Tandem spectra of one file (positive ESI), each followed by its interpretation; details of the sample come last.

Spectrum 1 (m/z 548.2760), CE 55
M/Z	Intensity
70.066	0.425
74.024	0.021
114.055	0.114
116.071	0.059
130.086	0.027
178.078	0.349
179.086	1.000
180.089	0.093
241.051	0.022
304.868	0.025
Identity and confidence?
Best ion formula, uncertain: C31H38N3O6+. Retention 9.0 min.
Peak formulas, by exact mass: 70.066: C4H8N+; 114.055: C5H8NO2+; 116.071: C5H10NO2+; 178.078: C14H10+•; 179.086: C14H11+

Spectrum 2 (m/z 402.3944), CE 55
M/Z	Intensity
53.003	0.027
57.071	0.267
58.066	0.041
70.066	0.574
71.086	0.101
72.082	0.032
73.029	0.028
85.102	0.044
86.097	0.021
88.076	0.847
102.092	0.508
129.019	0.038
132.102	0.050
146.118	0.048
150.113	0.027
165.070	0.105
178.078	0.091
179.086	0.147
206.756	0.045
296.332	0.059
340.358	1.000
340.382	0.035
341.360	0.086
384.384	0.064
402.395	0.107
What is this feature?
Ion formula C24H52NO3+; adduct and structure open. Class: Organonitrogen compounds. Retention 9.1 min.
Peak formulas, by exact mass: 57.071: C4H9+; 58.066: C3H8N+; 70.066: C4H8N+; 71.086: C5H11+; 85.102: C6H13+; 88.076: C4H10NO+; 102.092: C5H12NO+; 132.102: C6H14NO2+; 146.118: C7H16NO2+; 296.332: C20H42N+ (C4H10O3 lost); 402.395: precursor

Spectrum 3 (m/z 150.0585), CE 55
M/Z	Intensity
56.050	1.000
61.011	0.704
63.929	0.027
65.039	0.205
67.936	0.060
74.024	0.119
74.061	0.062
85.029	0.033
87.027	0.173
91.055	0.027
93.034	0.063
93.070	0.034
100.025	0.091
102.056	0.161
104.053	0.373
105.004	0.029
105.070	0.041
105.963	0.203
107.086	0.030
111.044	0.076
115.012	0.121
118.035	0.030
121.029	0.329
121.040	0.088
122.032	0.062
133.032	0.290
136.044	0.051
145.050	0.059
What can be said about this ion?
Tentatively Methionine, CSCCC(N)C(=O)O (C5H11NO2S, [M+H]+). Retention 9.0 min.
Ranked candidates for C5H11NO2S [M+H]+: Methionine, CSCCC(N)C(=O)O 0.53; none of these 0.47
Peak formulas, by exact mass: 56.050: C3H6N+ (C2H6O2S lost); 61.011: C2H5S+ (C3H7NO2 lost); 65.039: C5H5+ (H7NO2S lost); 74.024: C2H4NO2+ (C3H8S lost); 74.061: C3H8NO+ (C2H4OS lost); 87.027: C4H7S+ (CH5NO2 lost); 102.056: C4H8NO2+ (CH4S lost); 104.053: C4H10NS+ (CH2O2 lost); 133.032: C5H9O2S+ (NH3 lost)

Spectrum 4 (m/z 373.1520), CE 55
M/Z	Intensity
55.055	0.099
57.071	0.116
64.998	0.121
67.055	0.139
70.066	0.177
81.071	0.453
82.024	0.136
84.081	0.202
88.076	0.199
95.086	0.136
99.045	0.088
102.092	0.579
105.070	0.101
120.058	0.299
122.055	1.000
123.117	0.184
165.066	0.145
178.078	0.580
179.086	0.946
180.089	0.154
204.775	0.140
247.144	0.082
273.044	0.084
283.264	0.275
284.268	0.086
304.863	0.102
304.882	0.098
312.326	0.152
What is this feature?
C21H22N2NaO3+; most likely C21H22N2O3 as [M+Na]+. No structure assigned. Class: Fluorenes. Another ion of the same compound would help confirm this. Retention 8.9 min.
Peak formulas, by exact mass: 55.055: C4H7+; 57.071: C4H9+; 67.055: C5H7+; 70.066: C4H8N+; 81.071: C6H9+; 84.081: C5H10N+; 88.076: C4H10NO+; 95.086: C7H11+; 99.045: C5H7O2+; 102.092: C5H12NO+; 105.070: C8H9+; 120.058: C8H8O+•; 123.117: C9H15+; 165.066: C8H9N2O2+; 178.078: C14H10+•; 179.086: C14H11+ (C7H11N2NaO3 lost)

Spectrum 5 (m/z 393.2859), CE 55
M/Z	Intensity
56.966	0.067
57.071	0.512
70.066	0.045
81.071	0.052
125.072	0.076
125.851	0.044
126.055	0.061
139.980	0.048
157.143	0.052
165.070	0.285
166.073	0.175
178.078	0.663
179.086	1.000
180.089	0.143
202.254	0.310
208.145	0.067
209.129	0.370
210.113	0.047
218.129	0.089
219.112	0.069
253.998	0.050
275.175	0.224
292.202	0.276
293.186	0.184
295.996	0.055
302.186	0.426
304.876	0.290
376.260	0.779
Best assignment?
Tentatively CC(C)(C)C(=O)Nc1cc(NC(=O)C(C)(C)C)cc(NC(=O)C(C)(C)C)c1 (C21H33N3O3, [M+NH4]+). Another ion of the same compound would help confirm this. Retention 9.1 min.
Peak formulas, by exact mass: 57.071: C4H9+; 70.066: C4H8N+; 81.071: C6H9+; 125.072: C6H9N2O+; 126.055: C6H8NO2+; 165.070: C13H9+; 178.078: C14H10+•; 179.086: C14H11+; 208.145: C11H18N3O+ (C10H19NO2 lost); 209.129: C11H17N2O2+ (C10H20N2O lost); 210.113: C11H16NO3+ (C10H21N3 lost); 218.129: C12H16N3O+ (C9H21NO2 lost); 376.260: C21H34N3O3+ (NH3 lost)

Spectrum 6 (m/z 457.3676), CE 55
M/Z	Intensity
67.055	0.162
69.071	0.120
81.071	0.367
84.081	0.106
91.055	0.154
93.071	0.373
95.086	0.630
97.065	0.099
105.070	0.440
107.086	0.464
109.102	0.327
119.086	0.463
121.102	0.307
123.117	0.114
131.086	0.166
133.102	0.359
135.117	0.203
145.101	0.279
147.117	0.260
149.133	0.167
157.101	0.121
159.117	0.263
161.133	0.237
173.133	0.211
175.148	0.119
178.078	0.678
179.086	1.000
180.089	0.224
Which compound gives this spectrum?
Small ions: 173.133 C13H17+, 161.133 C12H17+, 159.117 C12H15+, 149.133 C11H17+, 147.117 C11H15+, 145.101 C11H13+, 135.117 C10H15+, 133.102 C10H13+, 131.086 C10H11+, 123.117 C9H15+, 121.102 C9H13+, 119.086 C9H11+, 109.102 C8H13+, 107.086 C8H11+, 105.070 C8H9+, 97.065 C6H9O+, 95.086 C7H11+, 93.071 C7H9+, 91.055 C7H7+, 84.081 C5H10N+, 81.071 C6H9+, 69.071 C5H9+, 67.055 C5H7+. Retention 9.0 min.

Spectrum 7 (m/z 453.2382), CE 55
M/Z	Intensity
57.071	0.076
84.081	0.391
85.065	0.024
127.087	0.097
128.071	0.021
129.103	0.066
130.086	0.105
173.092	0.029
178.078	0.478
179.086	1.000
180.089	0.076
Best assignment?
Tentatively CC(C)(C)C(=O)NCCCCC(NC(=O)OCC1c2ccccc2-c2ccccc21)C(=O)O or a related isomer (C26H32N2O5, [M+H]+). Class: Fluorenes. Retention 8.9 min.
Peak formulas, by exact mass: 57.071: C4H9+; 84.081: C5H10N+; 127.087: C6H11N2O+; 129.103: C6H13N2O+; 130.086: C6H12NO2+; 178.078: C14H10+•; 179.086: C14H11+

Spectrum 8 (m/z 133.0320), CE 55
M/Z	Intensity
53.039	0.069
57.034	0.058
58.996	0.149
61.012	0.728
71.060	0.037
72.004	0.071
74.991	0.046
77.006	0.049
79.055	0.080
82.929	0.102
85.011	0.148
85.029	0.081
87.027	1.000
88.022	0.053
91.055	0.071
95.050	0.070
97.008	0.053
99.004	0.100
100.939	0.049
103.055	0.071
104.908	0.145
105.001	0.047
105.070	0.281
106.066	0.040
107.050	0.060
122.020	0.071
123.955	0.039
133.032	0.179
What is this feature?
Best ion formula, uncertain: C5H9O2S+. Retention 9.0 min.
Peak formulas, by exact mass: 53.039: C4H5+ (CH4O2S lost); 57.034: C3H5O+ (C2H4OS lost); 58.996: C2H3S+ (C3H6O2 lost); 61.012: C2H5S+ (C3H4O2 lost); 74.991: C2H3OS+ (C3H6O lost); 77.006: C2H5OS+ (C3H4O lost); 85.011: C4H5S+ (CH4O2 lost); 85.029: C4H5O2+ (CH4S lost); 87.027: C4H7S+ (CH2O2 lost); 105.001: C3H5O2S+ (C2H4 lost); 133.032: precursor

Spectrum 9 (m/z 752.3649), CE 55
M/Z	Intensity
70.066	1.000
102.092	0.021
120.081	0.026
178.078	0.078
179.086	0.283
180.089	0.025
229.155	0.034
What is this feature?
Best ion formula, uncertain: C42H50N5O8+. Another ion of the same compound would help confirm this. Retention 9.1 min.
Peak formulas, by exact mass: 70.066: C4H8N+; 179.086: C14H11+

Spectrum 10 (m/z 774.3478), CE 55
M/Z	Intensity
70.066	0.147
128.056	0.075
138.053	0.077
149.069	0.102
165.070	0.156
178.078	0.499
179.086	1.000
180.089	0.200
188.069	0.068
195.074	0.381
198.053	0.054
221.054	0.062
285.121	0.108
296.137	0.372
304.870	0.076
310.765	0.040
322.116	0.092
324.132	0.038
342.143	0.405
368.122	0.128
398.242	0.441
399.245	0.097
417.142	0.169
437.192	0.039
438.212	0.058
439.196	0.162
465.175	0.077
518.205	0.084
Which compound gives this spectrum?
C42H49N5NaO8+; most likely C42H49N5O8 as [M+Na]+. No structure assigned. Retention 9.1 min.
Peak formulas, by exact mass: 70.066: C4H8N+; 138.053: C5H9NNaO2+; 149.069: C6H10N2NaO+; 165.070: C13H9+; 178.078: C14H10+•; 179.086: C14H11+; 188.069: C9H11NNaO2+; 221.054: C8H10N2NaO4+; 322.116: C13H16N5O5+; 368.122: C14H18N5O7+; 398.242: C18H32N5O5+; 417.142: C19H21N4O7+; 439.196: C21H28N4NaO5+; 518.205: C27H28N5O6+

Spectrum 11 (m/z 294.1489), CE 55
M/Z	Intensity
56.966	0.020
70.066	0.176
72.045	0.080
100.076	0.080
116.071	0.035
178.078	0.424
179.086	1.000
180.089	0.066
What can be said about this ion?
Tentatively 9H-fluoren-9-ylmethyl pyrrolidine-2-carboxylate, O=C(OCC1c2ccccc2-c2ccccc21)C1CCCN1 (C19H19NO2, [M+H]+). Retention 8.9 min.
Ranked candidates for C19H19NO2 [M+H]+: 9H-fluoren-9-ylmethyl pyrrolidine-2-carboxylate, O=C(OCC1c2ccccc2-c2ccccc21)C1CCCN1 0.51; none of these 0.49
Peak formulas, by exact mass: 70.066: C4H8N+; 72.045: C3H6NO+; 100.076: C5H10NO+ (C14H10O lost); 178.078: C14H10+•; 179.086: C14H11+ (C5H9NO2 lost)

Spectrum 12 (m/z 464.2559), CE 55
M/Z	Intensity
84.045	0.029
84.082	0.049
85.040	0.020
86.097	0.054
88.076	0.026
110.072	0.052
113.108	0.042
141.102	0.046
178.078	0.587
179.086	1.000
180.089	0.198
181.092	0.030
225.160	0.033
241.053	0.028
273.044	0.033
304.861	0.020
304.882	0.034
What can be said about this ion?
Best ion formula, uncertain: C27H34N3O4+. Retention 9.0 min.
Peak formulas, by exact mass: 84.082: C5H10N+; 86.097: C5H12N+; 110.072: C5H8N3+; 113.108: C6H13N2+; 141.102: C7H13N2O+; 178.078: C14H10+•; 179.086: C14H11+

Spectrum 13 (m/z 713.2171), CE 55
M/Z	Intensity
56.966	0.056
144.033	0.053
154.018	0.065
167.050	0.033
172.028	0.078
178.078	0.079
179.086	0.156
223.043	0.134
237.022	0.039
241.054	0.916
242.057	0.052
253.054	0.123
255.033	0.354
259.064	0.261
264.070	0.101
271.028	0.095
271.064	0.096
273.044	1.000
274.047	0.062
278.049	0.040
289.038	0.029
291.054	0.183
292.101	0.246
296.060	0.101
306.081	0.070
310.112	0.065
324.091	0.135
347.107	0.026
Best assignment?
Candidate ion formulas, none certain: C26H41N4O17S+, score 0.12. Retention 9.0 min.

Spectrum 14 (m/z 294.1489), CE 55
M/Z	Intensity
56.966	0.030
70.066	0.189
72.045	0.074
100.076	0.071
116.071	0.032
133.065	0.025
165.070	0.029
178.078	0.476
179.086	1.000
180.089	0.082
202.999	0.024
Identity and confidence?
Tentatively 9H-fluoren-9-ylmethyl pyrrolidine-2-carboxylate, O=C(OCC1c2ccccc2-c2ccccc21)C1CCCN1 (C19H19NO2, [M+H]+). Retention 9.1 min.
Ranked candidates for C19H19NO2 [M+H]+: 9H-fluoren-9-ylmethyl pyrrolidine-2-carboxylate, O=C(OCC1c2ccccc2-c2ccccc21)C1CCCN1 0.51; none of these 0.49
Peak formulas, by exact mass: 70.066: C4H8N+; 72.045: C3H6NO+; 100.076: C5H10NO+ (C14H10O lost); 178.078: C14H10+•; 179.086: C14H11+ (C5H9NO2 lost)

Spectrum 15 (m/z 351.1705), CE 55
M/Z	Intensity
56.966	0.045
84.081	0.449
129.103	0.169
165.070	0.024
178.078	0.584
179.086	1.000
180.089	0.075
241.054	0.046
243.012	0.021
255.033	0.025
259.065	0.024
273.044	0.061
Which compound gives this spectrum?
C21H23N2O3+; most likely C21H22N2O3 as [M+H]+. No structure assigned. Class: Fluorenes. Retention 9.0 min.
Ranked candidates: 9H-fluoren-9-ylmethyl N-[(3S)-2-oxoazepan-3-yl]carbamate, O=C(NC1CCCCNC1=O)OCC1c2ccccc2-c2ccccc21 as [M+H]+ 0.43; Fmoc-Lys-OH, NCCCCC(NC(=O)OCC1c2ccccc2-c2ccccc21)C(=O)O as [M+H-H2O]+ 0.16; none of these 0.41
Peak formulas, by exact mass: 84.081: C5H10N+; 129.103: C6H13N2O+; 178.078: C14H10+•; 179.086: C14H11+ (C7H12N2O3 lost)

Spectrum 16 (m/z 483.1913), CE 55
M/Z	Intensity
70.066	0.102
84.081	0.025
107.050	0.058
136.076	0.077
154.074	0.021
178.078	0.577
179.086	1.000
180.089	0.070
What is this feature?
Best ion formula, uncertain: C29H27N2O5+. Retention 8.9 min.
Peak formulas, by exact mass: 70.066: C4H8N+; 107.050: C7H7O+; 136.076: C8H10NO+; 178.078: C14H10+•; 179.086: C14H11+

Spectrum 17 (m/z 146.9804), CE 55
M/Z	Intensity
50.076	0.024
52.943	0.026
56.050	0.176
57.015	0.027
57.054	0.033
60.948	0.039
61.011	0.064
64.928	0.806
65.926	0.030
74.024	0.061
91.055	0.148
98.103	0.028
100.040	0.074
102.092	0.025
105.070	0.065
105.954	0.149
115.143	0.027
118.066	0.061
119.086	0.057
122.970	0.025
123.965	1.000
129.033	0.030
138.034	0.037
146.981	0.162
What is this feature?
Likely inorganic or metal-containing ion. Retention 9.1 min.

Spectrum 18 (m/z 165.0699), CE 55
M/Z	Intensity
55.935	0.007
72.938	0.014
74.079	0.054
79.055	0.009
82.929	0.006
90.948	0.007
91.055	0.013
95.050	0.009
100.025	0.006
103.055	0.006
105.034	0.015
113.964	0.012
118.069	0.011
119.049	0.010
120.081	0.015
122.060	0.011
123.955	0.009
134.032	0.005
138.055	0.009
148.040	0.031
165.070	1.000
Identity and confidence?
Small ions: 103.055 C8H7+, 91.055 C7H7+. Retention 8.9 min.

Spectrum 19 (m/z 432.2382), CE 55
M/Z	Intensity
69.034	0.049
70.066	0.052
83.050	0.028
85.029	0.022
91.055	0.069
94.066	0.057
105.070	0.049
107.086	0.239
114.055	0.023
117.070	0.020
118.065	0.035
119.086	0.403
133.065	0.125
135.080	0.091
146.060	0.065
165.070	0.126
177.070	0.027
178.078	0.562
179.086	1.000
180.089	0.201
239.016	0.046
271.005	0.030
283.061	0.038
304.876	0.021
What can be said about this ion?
Best ion formula, uncertain: C24H34NO6+. Retention 9.1 min.
Peak formulas, by exact mass: 69.034: C4H5O+; 91.055: C7H7+; 105.070: C8H9+; 107.086: C8H11+; 119.086: C9H11+; 133.065: C9H9O+; 135.080: C9H11O+; 165.070: C13H9+; 178.078: C14H10+•; 179.086: C14H11+

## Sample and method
Source: Bacteroides thetaiotaomicron
MS platform: Thermo Q-Exactive HF
Preparation in this study: Microbial cells quenched; polyamines Fmoc-derivatized and run on C18 LC-HRMS (positive); polar extracts (MTBE/water) run on ZIC-pHILIC, Q-Exactive HF, 24 h 13C-inulin incubation.
Strain: ATCC 29148
Time: 24 h
Treatment: 13C-labelled inulin tracer
Method: Fmoc-derivatization-LC-HRMS
Material: microbial cells
Dataset: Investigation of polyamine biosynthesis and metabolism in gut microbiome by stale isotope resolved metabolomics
